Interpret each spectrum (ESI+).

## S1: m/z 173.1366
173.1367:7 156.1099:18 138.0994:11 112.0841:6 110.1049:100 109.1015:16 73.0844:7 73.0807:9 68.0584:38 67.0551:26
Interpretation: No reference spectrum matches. Formula: undetermined. Losses from the precursor: NH3 to 156.1099, H2O + NH3 to 138.0994.

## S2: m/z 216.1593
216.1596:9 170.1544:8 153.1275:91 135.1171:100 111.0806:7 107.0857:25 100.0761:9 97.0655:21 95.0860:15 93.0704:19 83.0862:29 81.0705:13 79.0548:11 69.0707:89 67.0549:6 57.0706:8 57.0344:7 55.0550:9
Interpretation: C11H22NO3+; most likely C11H18O3 as [M+NH4]+. No structure assigned. (p = 0.86).
Peak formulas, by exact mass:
  216.1596 = C11H22NO3+ (precursor)
  170.1544 = C10H20NO+ (CH2O2 lost)
  153.1275 = C10H17O+ (CH5NO2 lost)
  135.1171 = C10H15+ (CH7NO3 lost)
  111.0806 = C7H11O+ (C4H11NO2 lost)
  107.0857 = C8H11+ (C3H11NO3 lost)
  97.0655 = C6H9O+ (C5H13NO2 lost)
  95.0860 = C7H11+ (C4H11NO3 lost)
  93.0704 = C7H9+ (C4H13NO3 lost)
  83.0862 = C6H11+ (C5H11NO3 lost)
  81.0705 = C6H9+ (C5H13NO3 lost)
  79.0548 = C6H7+ (C5H15NO3 lost)
  69.0707 = C5H9+ (C6H13NO3 lost)
  67.0549 = C5H7+ (C6H15NO3 lost)
  57.0706 = C4H9+ (C7H13NO3 lost)
  57.0344 = C3H5O+ (C8H17NO2 lost)
  55.0550 = C4H7+ (C7H15NO3 lost)

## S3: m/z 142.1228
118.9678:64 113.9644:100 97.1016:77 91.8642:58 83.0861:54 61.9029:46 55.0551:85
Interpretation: Ion formula probably C8H16NO+. Some main peaks are unassigned, so the spectrum may be mixed.

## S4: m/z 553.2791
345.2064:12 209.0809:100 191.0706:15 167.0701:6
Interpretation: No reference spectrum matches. Formula candidates: C32H41O8+ 0.75. If C32H41O8+: peaks explained: 345.2064 C21H29O4+, 209.0809 C11H13O4+, 191.0706 C11H11O3+, 167.0701 C9H11O3+.

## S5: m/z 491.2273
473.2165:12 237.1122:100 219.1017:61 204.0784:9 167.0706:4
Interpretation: C26H35O9+; most likely C26H34O9 as [M+H]+. No structure assigned. (p = 0.73).
Peak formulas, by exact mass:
  237.1122 = C13H17O4+
  219.1017 = C13H15O3+
  167.0706 = C9H11O3+

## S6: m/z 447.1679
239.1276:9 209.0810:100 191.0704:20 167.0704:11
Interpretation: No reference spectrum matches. Formula candidates: C20H31O9S+ 0.62; C22H28N2O6P+ 0.34. If right, neutral C20H30O9S, [M+H]+. If C20H31O9S+: assigned ions: 239.1276 C13H19O4+, 209.0810 C11H13O4+, 191.0704 C11H11O3+, 167.0704 C9H11O3+.

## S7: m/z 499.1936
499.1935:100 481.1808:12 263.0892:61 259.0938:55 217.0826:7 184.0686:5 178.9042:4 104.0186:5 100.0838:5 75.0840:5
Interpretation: C25H32NaO9+; most likely C25H32O9 as [M+Na]+. No structure assigned. Another ion of the same compound would help confirm this. (p = 0.81).
Peak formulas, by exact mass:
  499.1935 = C25H32NaO9+ (precursor)
  263.0892 = C12H16NaO5+
  259.0938 = C13H16NaO4+

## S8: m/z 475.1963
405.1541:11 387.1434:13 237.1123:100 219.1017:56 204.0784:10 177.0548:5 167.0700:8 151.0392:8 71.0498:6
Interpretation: Ion formula probably C25H31O9+. (p = 0.87).
Peak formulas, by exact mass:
  405.1541 = C21H25O8+ (C4H6O lost)
  237.1123 = C13H17O4+
  219.1017 = C13H15O3+
  204.0784 = C12H12O3+•
  177.0548 = C10H9O3+
  167.0700 = C9H11O3+
  151.0392 = C8H7O3+
  71.0498 = C4H7O+

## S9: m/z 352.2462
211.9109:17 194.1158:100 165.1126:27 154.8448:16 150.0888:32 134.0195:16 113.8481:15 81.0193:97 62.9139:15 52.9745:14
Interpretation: C18H35NNaO4+; most likely C18H35NO4 as [M+Na]+. No structure assigned. (p = 0.73).
Possible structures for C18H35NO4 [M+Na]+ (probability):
  0.19 CCCCCCCCC1OOC(CCCCCCCC(N)=O)O1 (in silico)
  0.81 something else
Peak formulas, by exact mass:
  194.1158 = C9H17NNaO2+ (C9H18O2 lost)
  165.1126 = C7H17O4+ (C11H18NNa lost)
  150.0888 = C7H13NNaO+
  81.0193 = CH5O4+

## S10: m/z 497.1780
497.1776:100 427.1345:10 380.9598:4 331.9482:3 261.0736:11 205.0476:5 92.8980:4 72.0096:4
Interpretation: Ion formula probably C25H30NaO9+. Another ion of the same compound would help confirm this.

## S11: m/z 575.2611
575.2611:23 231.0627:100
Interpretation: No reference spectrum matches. Formula candidates: C32H40NaO8+ 0.08.

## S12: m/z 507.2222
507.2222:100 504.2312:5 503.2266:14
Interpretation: Ion formula probably C26H35O10+. A better scan would help confirm this.

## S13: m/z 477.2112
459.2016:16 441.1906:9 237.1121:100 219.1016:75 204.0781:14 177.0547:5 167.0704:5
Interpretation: C25H33O9+; most likely C25H32O9 as [M+H]+. No structure assigned. (p = 0.87).
Peak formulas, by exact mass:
  459.2016 = C25H31O8+ (H2O lost)
  441.1906 = C25H29O7+ (2 H2O lost)
  237.1121 = C13H17O4+
  219.1016 = C13H15O3+
  204.0781 = C12H12O3+•
  177.0547 = C10H9O3+
  167.0704 = C9H11O3+

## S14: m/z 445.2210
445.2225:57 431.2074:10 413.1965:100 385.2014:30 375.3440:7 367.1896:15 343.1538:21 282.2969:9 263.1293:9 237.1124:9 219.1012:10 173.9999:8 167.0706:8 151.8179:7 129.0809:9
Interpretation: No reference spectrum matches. Formula candidates: C24H30N4NaO3+ 0.10. Losses from the precursor: CH4O to 413.1965, C2H4O2 to 385.2014. Low-mass fragments fit 167.0706 C9H11O3+.

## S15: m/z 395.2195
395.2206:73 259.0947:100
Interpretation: Ion formula probably C23H32NaO4+. (p = 0.80).
Peak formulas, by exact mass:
  395.2206 = C23H32NaO4+ (precursor)
  259.0947 = C13H16NaO4+ (C10H16 lost)
